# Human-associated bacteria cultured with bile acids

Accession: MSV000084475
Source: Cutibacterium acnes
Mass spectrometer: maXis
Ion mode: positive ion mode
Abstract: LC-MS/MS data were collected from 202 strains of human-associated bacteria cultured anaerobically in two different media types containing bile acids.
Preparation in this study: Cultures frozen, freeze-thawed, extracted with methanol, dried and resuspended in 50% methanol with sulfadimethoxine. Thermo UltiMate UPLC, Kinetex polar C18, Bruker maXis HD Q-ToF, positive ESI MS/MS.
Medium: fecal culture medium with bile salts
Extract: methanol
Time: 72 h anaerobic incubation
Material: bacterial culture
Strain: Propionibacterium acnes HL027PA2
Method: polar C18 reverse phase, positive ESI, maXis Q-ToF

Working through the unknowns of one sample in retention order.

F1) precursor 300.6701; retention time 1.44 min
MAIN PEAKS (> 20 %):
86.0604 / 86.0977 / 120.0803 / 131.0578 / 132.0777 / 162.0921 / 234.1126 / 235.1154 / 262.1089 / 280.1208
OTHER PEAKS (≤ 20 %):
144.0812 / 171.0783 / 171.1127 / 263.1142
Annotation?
By mass alone: 86.0604 C4H8NO+. No formula scored well. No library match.

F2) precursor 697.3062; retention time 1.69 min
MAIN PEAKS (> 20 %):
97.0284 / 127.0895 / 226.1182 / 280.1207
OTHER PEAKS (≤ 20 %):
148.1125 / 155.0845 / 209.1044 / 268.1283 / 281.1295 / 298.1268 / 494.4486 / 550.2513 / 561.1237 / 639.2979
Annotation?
By mass alone: 148.1125 C10H14N+. No formula scored well. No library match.

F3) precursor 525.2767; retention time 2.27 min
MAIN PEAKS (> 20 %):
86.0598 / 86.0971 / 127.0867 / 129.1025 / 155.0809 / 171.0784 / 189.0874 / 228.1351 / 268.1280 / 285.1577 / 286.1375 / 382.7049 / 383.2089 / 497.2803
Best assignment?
Losses from the precursor: CO to 497.2803. By mass alone: 129.1025 C6H13N2O+, 127.0867 C6H11N2O+, 86.0971 C5H12N+, 86.0598 C4H8NO+. Possible markers: 86.0971 (leucine or isoleucine immonium). No formula scored well. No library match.

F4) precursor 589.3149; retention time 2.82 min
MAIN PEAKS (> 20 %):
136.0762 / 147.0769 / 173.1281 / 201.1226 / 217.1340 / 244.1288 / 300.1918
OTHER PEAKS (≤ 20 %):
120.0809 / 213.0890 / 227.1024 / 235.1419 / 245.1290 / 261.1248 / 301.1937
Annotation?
By mass alone: 136.0762 C8H10NO+, 120.0809 C8H10N+. Possible markers: 136.0762 (tyrosine immonium). No formula scored well. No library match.

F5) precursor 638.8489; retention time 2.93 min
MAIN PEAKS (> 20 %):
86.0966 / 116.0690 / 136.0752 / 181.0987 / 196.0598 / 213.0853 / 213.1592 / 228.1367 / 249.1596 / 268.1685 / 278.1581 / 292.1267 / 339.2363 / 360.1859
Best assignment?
By mass alone: 86.0966 C5H12N+. Possible markers: 86.0966 (leucine or isoleucine immonium). No formula scored well. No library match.

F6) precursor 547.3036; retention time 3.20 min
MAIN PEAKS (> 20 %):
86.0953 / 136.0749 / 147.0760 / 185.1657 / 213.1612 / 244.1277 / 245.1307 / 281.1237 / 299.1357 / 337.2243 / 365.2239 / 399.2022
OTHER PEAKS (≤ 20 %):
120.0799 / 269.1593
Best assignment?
By mass alone: 147.0760 C5H11N2O3+, 120.0799 C8H10N+. Possible markers: 120.0799 (phenylalanine immonium). No formula scored well. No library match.

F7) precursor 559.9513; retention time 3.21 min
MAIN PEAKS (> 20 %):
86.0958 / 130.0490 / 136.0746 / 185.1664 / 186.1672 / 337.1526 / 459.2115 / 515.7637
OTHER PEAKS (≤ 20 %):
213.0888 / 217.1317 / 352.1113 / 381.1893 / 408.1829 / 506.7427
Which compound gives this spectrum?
By mass alone: 130.0490 C5H8NO3+, 86.0958 C5H12N+. Possible markers: 86.0958 (leucine or isoleucine immonium). No formula scored well. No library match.

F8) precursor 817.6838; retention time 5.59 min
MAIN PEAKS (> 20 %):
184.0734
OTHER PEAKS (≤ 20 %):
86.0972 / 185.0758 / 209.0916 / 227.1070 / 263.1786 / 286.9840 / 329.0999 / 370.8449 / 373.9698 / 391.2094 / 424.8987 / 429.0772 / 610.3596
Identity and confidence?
A weak lead: PC O-38:2, C46H90NO7P, [M+NH4]+. A better scan would help confirm this.
Peaks:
- 86.0972 C5H12N+
- 184.0734 C5H15NO4P+
- 209.0916 C10H13N2O3+
- 227.1070 C15H15O2+
- 263.1786 C20H23+

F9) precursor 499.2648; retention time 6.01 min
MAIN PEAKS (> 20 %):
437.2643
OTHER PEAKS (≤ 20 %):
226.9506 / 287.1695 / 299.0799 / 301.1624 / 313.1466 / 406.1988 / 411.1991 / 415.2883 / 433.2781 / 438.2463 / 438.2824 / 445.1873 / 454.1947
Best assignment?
Ion formula probably C27H40NaO7+. A better scan would help confirm this.
Peaks:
- 301.1624 C13H26NaO6+ (C14H14O lost)
- 406.1988 C22H30O7+•
- 437.2643 C26H38NaO4+ (CH2O3 lost)

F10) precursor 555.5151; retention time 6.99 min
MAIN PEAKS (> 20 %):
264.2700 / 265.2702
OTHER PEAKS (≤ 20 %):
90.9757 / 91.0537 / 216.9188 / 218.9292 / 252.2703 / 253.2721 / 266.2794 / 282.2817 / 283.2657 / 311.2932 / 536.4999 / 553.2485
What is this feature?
A weak lead: Cer 34:1;O3, C34H67NO4, [M+H]+. The selected precursor is its M+1 isotope peak.
